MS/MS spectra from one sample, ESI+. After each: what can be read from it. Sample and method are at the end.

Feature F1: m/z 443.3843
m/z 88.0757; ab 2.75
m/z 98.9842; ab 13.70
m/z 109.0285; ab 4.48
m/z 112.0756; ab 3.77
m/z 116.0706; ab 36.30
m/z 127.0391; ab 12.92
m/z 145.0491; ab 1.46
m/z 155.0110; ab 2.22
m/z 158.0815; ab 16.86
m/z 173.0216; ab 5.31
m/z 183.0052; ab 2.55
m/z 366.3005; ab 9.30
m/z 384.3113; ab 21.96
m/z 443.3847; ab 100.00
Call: Mass differences fit C3H9N to 384.3113. Ranked ion formulas (unconfirmed): C25H51N2O4+ 0.62. If right, neutral C25H50N2O4, [M+H]+. Assuming C25H51N2O4+: fragments: 384.3113 C22H42NO4+, 366.3005 C22H40NO3+, 158.0815 C7H12NO3+, 145.0491 C6H9O4+, 127.0391 C6H7O3+, 116.0706 C5H10NO2+, 112.0756 C6H10NO+, 109.0285 C6H5O2+, 88.0757 C4H10NO+. Elutes at 5.0 min.

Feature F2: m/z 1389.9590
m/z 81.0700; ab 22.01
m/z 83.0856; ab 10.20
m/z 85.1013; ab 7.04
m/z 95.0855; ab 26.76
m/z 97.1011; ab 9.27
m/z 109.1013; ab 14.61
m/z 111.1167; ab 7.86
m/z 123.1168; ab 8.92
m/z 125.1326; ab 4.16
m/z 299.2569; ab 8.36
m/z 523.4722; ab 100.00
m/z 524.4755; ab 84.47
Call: Low-mass fragments fit 123.1168 C9H15+, 111.1167 C8H15+, 109.1013 C8H13+, 97.1011 C7H13+, 95.0855 C7H11+, 85.1013 C6H13+, 83.0856 C6H11+, 81.0700 C6H9+. Elutes at 5.4 min.

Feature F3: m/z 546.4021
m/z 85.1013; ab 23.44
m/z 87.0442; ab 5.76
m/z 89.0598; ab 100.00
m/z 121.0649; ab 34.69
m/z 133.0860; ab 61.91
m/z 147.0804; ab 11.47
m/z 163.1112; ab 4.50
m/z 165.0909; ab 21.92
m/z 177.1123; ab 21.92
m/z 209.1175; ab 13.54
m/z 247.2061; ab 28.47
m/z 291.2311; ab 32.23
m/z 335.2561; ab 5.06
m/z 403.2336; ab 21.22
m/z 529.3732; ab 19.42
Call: [M+NH4]+ of C29H52O8; a weak lead is CCCCCCCCCc1ccc(OCCOCCOCCOCCOCCOCCOCCO)cc1 or something close to it. Class: Benzene and substituted derivatives. Elutes at 5.4 min.
Possible structures for C29H52O8 [M+NH4]+ (probability): 0.22 CCCCCCCCCc1ccc(OCCOCCOCCOCCOCCOCCOCCO)cc1; 0.18 CCCCCCC(C)(C)c1ccc(OCCOCCOCCOCCOCCOCCOCCO)cc1; 0.60 none of these
Peak assignments: 85.1013: C6H13+; 87.0442: C4H7O2+; 121.0649: C8H9O+; 147.0804: C10H11O+; 163.1112: C11H15O+; 165.0909: C10H13O2+; 209.1175: C12H17O3+; 247.2061: C17H27O+; 291.2311: C19H31O2+; 403.2336: C20H35O8+; 529.3732: C29H53O8+

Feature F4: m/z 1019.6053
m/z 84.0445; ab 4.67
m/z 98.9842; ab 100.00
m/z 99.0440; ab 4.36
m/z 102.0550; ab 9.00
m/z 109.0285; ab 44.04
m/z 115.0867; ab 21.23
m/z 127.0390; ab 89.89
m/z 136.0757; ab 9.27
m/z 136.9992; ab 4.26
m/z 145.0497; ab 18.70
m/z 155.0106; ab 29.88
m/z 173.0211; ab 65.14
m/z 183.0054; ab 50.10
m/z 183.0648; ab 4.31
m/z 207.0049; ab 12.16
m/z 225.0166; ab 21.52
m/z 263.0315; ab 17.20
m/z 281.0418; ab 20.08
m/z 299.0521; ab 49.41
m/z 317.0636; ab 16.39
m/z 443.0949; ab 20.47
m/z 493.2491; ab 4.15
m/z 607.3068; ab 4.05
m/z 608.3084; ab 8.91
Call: Low-mass fragments fit 145.0497 C6H9O4+, 136.0757 C8H10NO+, 127.0390 C6H7O3+, 115.0867 C5H11N2O+, 109.0285 C6H5O2+, 102.0550 C4H8NO2+. Elutes at 5.0 min.

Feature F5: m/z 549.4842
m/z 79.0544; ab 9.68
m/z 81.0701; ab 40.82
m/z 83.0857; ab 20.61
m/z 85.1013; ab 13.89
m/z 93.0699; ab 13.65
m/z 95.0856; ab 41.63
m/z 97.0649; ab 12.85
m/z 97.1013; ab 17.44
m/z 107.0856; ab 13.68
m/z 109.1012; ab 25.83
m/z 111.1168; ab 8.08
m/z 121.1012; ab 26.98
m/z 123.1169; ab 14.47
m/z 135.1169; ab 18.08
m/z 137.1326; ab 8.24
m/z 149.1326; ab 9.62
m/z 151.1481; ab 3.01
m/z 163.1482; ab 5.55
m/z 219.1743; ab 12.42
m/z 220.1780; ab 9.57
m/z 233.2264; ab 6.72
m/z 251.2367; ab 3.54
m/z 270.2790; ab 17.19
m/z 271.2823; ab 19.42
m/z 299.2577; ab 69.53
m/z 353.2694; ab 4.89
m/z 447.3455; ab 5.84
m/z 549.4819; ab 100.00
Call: Low-mass fragments fit 163.1482 C12H19+, 149.1326 C11H17+, 137.1326 C10H17+, 135.1169 C10H15+, 123.1169 C9H15+, 121.1012 C9H13+, 111.1168 C8H15+, 109.1012 C8H13+, 107.0856 C8H11+, 97.1013 C7H13+, 97.0649 C6H9O+, 95.0856 C7H11+, 93.0699 C7H9+, 85.1013 C6H13+, 83.0857 C6H11+, 81.0701 C6H9+, 79.0544 C6H7+. Ranked ion formulas (unconfirmed): C30H65N2O6+ 0.11. Elutes at 5.6 min.

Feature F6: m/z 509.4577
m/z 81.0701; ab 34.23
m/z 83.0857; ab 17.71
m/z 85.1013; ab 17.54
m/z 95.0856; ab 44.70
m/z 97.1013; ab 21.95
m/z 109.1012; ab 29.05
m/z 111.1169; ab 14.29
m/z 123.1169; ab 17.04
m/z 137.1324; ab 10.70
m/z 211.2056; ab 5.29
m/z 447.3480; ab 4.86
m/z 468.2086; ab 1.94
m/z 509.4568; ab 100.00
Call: Ion formula probably C32H61O4+. Elutes at 5.2 min.
Peak assignments: 81.0701: C6H9+; 83.0857: C6H11+; 85.1013: C6H13+; 95.0856: C7H11+; 97.1013: C7H13+; 109.1012: C8H13+; 111.1169: C8H15+; 123.1169: C9H15+; 137.1324: C10H17+; 211.2056: C14H27O+; 509.4568: C32H61O4+ (precursor)

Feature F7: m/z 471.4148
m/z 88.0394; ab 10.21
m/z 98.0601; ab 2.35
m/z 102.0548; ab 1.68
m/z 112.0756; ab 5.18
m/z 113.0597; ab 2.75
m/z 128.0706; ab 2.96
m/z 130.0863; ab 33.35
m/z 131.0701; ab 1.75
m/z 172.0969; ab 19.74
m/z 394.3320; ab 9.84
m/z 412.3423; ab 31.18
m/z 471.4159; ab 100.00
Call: Mass differences fit C3H9N to 412.3423. Ranked ion formulas (unconfirmed): C27H55N2O4+ 0.58. Assuming C27H55N2O4+: assigned ions: 412.3423 C24H46NO4+, 394.3320 C24H44NO3+, 172.0969 C8H14NO3+, 131.0701 C6H11O3+, 130.0863 C6H12NO2+, 128.0706 C6H10NO2+, 113.0597 C6H9O2+, 112.0756 C6H10NO+, 102.0548 C4H8NO2+, 98.0601 C5H8NO+, 88.0394 C3H6NO2+. Elutes at 5.3 min.

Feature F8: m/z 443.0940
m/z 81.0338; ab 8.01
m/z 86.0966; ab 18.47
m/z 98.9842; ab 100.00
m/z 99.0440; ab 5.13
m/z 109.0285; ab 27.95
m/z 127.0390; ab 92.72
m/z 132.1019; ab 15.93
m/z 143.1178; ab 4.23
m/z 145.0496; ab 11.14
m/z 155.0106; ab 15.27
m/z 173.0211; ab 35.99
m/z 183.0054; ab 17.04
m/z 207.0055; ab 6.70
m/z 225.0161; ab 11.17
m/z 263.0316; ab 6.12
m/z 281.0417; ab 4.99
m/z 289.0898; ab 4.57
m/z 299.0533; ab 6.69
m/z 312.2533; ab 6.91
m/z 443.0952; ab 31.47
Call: Low-mass fragments fit 132.1019 C6H14NO2+, 127.0390 C6H7O3+, 109.0285 C6H5O2+, 99.0440 C5H7O2+, 86.0966 C5H12N+, 81.0338 C5H5O+. Elutes at 5.3 min.

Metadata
Organism or sample type: Bacillus subtilis
Acquired on: Q-Exactive
Genotype: surfactin (srf) knockout
Study: SystemWide MS course MZmine-GNPS tutorial Test Data
